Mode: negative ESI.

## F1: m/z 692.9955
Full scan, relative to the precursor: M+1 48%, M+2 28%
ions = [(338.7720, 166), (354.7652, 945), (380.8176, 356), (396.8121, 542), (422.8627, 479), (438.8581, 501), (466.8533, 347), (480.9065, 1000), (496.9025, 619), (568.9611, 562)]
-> Reads as inorganic or metal-containing ion. tR 22.7 min. CE 30.

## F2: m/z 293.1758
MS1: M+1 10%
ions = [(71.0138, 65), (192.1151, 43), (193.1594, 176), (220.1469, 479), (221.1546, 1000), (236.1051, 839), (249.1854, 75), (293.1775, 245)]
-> Likely CC(C)(C)C1=CC(O)(CCC(=O)O)C=C(C(C)(C)C)C1=O or a close isomer (C17H26O4, [M-H]-). tR 22.4 min. CE 30.
Chance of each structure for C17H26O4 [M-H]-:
CC(C)(C)C1=CC(O)(CCC(=O)O)C=C(C(C)(C)C)C1=O 0.46
none of these 0.54
Peak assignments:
293.1775: precursor
249.1854: C16H25O2- (CO2 lost)
236.1051: C13H16O4-•
221.1546: C14H21O2- (C3H4O2 lost)
220.1469: C14H20O2-•
193.1594: C13H21O-
71.0138: C3H3O2-

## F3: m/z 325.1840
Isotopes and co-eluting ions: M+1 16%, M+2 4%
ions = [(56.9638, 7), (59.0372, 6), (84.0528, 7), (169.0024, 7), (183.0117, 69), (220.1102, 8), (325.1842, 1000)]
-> Likely formula C18H30O3S ([M-H]-, ion C18H29O3S-). A better scan would help confirm this. tR 22.4 min. CE 30.
Chance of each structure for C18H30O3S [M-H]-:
Dodecylbenzenesulfonic acid, CCCCCCCCCCCCc1ccc(S(=O)(=O)O)cc1 0.28
4-dodecan-3-ylbenzenesulfonic acid, CCCCCCCCCC(CC)c1ccc(S(=O)(=O)O)cc1 0.13
2-dodecylbenzenesulfonic acid, CCCCCCCCCCCCc1ccccc1S(=O)(=O)O 0.05
none of these 0.54
Peak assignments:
325.1842: precursor
220.1102: C13H16O3-•
183.0117: C8H7O3S-

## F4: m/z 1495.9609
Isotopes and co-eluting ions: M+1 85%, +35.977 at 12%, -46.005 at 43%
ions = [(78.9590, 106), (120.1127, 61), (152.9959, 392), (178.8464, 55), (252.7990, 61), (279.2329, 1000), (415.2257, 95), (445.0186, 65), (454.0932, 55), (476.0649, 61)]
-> Best ion formula, uncertain: C85H141O17P2-. A better scan would help confirm this. tR 22.4 min. CE 30.
Peak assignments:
415.2257: C21H36O6P-
279.2329: C18H31O2-
152.9959: C3H6O5P-
78.9590: O3P-

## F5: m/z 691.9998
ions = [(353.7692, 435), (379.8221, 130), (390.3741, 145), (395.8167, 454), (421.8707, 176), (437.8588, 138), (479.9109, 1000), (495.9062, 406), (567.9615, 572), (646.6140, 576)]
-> Reads as inorganic or metal-containing ion. The spectrum may be mixed. tR 22.5 min. CE 30.

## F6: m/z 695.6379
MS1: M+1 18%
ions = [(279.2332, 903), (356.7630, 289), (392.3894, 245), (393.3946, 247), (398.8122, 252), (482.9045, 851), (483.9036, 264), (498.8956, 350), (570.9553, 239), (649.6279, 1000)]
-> Composition C43H84NO5-; not identified further. What was isolated is the M+1 isotope of that ion. tR 22.6 min. CE 30.

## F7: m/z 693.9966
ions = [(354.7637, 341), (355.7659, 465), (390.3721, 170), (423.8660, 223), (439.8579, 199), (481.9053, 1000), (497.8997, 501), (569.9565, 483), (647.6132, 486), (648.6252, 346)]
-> Reads as inorganic or metal-containing ion. The spectrum may be mixed. tR 22.5 min. CE 30.

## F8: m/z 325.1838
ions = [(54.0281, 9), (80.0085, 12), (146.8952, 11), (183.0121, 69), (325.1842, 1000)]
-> Best ion formula, uncertain: C18H29O3S-. Class: Benzene and substituted derivatives. A better scan would help confirm this. tR 22.6 min. CE 30.
Chance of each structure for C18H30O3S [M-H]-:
Dodecylbenzenesulfonic acid, CCCCCCCCCCCCc1ccc(S(=O)(=O)O)cc1 0.20
4-dodecan-3-ylbenzenesulfonic acid, CCCCCCCCCC(CC)c1ccc(S(=O)(=O)O)cc1 0.06
none of these 0.74
Peak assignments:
325.1842: precursor
183.0121: C8H7O3S-

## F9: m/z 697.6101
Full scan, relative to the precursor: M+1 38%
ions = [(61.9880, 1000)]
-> Formula candidates: C41H81N2O6- (59% of fragment height). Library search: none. tR 22.4 min. CE 30.

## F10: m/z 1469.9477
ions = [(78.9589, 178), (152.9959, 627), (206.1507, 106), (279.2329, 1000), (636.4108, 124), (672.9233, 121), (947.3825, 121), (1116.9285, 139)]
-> A weak lead: CL 74:11, C83H140O17P2, [M-H]-. A better scan would help confirm this. tR 22.3 min. CE 30.
Peak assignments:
279.2329: C18H31O2-
152.9959: C3H6O5P-
78.9589: O3P-

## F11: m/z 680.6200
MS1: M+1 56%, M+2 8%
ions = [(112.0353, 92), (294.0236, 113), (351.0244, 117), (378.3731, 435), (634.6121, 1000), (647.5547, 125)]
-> Composition C42H82NO5-; not identified further. tR 22.4 min. CE 30.

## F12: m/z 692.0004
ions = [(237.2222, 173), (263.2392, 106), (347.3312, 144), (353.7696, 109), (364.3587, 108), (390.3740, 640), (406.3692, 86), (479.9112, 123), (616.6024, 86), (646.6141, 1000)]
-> Reads as inorganic or metal-containing ion. A better scan would help confirm this. The spectrum may be mixed. tR 22.1 min. CE 30.

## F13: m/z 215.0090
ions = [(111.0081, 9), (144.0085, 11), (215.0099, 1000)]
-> [M-H]- of C10H4N2O4; best candidate, uncertain: pyrrolo[3,4-f]isoindole-1,3,5,7-tetrone, O=c1[nH]c(=O)c2cc3c(=O)[nH]c(=O)c3cc12. A better scan would help confirm this. tR 22.6 min. CE 30.
Chance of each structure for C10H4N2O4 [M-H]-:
pyrrolo[3,4-f]isoindole-1,3,5,7-tetrone, O=c1[nH]c(=O)c2cc3c(=O)[nH]c(=O)c3cc12 0.61
none of these 0.39

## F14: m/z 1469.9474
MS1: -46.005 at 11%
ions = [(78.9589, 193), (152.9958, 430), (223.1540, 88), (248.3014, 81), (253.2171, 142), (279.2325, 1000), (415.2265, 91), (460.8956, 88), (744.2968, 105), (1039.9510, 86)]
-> Best ion formula, uncertain: C83H139O17P2-. A better scan would help confirm this. tR 22.5 min. CE 30.
Peak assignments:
1039.9510: C64H127O9-
415.2265: C21H36O6P-
279.2325: C18H31O2-
253.2171: C16H29O2-
152.9958: C3H6O5P-
78.9589: O3P-

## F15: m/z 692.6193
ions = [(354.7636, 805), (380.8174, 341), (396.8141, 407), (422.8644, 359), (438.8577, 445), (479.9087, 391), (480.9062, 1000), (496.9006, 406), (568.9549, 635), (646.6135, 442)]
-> Composition C43H82NO5-; not identified further. Much of the strong signal is not assigned to this ion. The spectrum may be mixed. tR 22.6 min. CE 30.

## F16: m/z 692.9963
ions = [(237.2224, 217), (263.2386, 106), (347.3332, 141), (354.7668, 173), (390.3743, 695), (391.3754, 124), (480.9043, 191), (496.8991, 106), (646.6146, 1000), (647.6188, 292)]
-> Reads as inorganic or metal-containing ion. A better scan would help confirm this. The spectrum may be mixed. tR 22.1 min. CE 30.

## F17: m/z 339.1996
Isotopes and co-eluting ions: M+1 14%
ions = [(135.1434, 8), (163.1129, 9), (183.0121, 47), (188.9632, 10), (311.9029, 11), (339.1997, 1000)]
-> Formula candidates: C19H31O3S- (51% of fragment height). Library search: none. tR 22.2 min. CE 30.

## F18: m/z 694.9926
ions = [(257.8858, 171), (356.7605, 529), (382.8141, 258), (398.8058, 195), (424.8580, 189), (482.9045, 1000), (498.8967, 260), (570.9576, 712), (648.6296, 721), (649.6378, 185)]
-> Reads as inorganic or metal-containing ion. The spectrum may be mixed. tR 22.5 min. CE 30.

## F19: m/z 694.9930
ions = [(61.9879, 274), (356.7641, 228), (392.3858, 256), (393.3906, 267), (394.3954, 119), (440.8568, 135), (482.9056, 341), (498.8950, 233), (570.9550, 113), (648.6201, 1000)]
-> Reads as inorganic or metal-containing ion. The spectrum may be mixed. tR 22.3 min. CE 30.

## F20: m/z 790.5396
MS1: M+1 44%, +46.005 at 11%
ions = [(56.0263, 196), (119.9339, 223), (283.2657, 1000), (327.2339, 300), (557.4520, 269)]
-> Best ion formula, uncertain: C45H77NO8P-. A better scan would help confirm this. tR 22.3 min. CE 30.

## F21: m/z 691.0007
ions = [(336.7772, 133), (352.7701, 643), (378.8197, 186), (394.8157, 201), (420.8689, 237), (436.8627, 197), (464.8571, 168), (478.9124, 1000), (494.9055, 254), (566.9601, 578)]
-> Reads as inorganic or metal-containing ion. tR 22.4 min. CE 30.

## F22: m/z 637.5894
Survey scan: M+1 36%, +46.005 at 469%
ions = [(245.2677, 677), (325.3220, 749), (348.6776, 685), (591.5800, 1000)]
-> Best ion formula, uncertain: C39H77N2O4-. tR 22.2 min. CE 30.

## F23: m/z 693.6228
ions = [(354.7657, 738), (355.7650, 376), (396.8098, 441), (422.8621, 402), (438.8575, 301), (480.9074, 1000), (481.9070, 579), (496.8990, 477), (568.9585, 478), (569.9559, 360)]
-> Composition C43H82NO5-; not identified further. What was isolated is the M+1 isotope of that ion. The spectrum may be mixed. tR 22.7 min. CE 30.

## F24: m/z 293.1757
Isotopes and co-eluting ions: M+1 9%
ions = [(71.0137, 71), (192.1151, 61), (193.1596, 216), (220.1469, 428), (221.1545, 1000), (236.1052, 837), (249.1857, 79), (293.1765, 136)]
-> Likely CC(C)(C)C1=CC(O)(CCC(=O)O)C=C(C(C)(C)C)C1=O or a close isomer (C17H26O4, [M-H]-). Class: Prenol lipids. tR 22.6 min. CE 30.
Chance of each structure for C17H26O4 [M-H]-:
CC(C)(C)C1=CC(O)(CCC(=O)O)C=C(C(C)(C)C)C1=O 0.46
none of these 0.54
Peak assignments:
293.1765: precursor
249.1857: C16H25O2- (CO2 lost)
236.1052: C13H16O4-•
221.1545: C14H21O2- (C3H4O2 lost)
220.1469: C14H20O2-•
193.1596: C13H21O-
71.0137: C3H3O2-

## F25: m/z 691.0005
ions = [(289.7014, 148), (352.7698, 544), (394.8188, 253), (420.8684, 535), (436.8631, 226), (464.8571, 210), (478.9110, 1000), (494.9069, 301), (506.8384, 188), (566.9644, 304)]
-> Reads as inorganic or metal-containing ion. tR 22.2 min. CE 30.

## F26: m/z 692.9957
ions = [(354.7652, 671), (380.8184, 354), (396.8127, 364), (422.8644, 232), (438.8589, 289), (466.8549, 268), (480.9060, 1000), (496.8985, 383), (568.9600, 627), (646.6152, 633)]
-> Reads as inorganic or metal-containing ion. The spectrum may be mixed. tR 22.5 min. CE 30.

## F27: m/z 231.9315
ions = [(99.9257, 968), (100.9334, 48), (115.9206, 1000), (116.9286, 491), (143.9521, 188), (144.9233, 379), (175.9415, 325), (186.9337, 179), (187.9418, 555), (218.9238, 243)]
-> Reads as inorganic or metal-containing ion. tR 22.4 min. CE 30.

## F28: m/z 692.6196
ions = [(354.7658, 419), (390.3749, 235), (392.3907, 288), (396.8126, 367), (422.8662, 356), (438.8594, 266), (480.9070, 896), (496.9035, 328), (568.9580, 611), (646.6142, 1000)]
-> Composition C43H82NO5-; not identified further. Much of the strong signal is not assigned to this ion. The spectrum may be mixed. tR 22.5 min. CE 30.

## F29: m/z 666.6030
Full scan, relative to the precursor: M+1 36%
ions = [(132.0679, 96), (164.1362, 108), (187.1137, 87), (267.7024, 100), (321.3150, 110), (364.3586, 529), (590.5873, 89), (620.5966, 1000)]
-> Composition C41H80NO5-; not identified further. tR 22.6 min. CE 30.

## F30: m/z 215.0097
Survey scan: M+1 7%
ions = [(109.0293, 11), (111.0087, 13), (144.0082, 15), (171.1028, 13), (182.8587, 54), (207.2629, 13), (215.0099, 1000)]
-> Reads as inorganic or metal-containing ion. tR 22.4 min. CE 30.

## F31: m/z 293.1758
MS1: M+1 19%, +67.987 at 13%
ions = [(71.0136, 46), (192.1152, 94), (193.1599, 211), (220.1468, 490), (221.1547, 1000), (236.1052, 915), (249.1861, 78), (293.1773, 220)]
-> Likely CC(C)(C)C1=CC(O)(CCC(=O)O)C=C(C(C)(C)C)C1=O or a close isomer (C17H26O4, [M-H]-). tR 22.2 min. CE 30.
Chance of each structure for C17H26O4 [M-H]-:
CC(C)(C)C1=CC(O)(CCC(=O)O)C=C(C(C)(C)C)C1=O 0.46
none of these 0.54
Peak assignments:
293.1773: precursor
249.1861: C16H25O2- (CO2 lost)
236.1052: C13H16O4-•
221.1547: C14H21O2- (C3H4O2 lost)
220.1468: C14H20O2-•
193.1599: C13H21O-
71.0136: C3H3O2-

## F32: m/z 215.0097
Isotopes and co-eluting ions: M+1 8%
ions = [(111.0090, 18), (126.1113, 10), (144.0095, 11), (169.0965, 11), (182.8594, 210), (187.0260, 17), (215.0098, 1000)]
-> Reads as inorganic or metal-containing ion. tR 22.3 min. CE 30.

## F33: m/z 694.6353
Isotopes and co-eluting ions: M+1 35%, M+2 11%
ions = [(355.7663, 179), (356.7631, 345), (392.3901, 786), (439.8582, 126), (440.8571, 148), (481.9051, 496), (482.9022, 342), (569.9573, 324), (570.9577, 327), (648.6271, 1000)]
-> Composition C43H84NO5-; not identified further. Much of the strong signal is not assigned to this ion. tR 22.6 min. CE 30.

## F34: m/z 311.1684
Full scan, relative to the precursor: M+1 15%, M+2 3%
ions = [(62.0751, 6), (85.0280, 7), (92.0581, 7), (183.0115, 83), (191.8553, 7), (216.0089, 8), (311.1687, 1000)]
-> Best ion formula, uncertain: C17H27O3S-. tR 22.5 min. CE 30.
Chance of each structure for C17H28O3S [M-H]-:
C11-LAS, CCCCCCC(CCCC)c1ccc(S(=O)(=O)O)cc1 0.11
4-undecan-3-ylbenzenesulfonic acid, CCCCCCCCC(CC)c1ccc(S(=O)(=O)O)cc1 0.04
none of these 0.85
Peak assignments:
311.1687: precursor
183.0115: C8H7O3S-

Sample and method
MS platform: Thermo Q Exactive Orbitrap
Study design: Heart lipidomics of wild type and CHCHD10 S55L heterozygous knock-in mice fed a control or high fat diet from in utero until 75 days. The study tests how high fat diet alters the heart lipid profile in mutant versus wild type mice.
Run type: pooled QC
Method: negative mode
Sample: chromatography: Reversed phase; Imtakt Cadenza CD-C18 (150 x 2.1mm, 3um); treatment: High Fat Diet; genotype: WT
Title: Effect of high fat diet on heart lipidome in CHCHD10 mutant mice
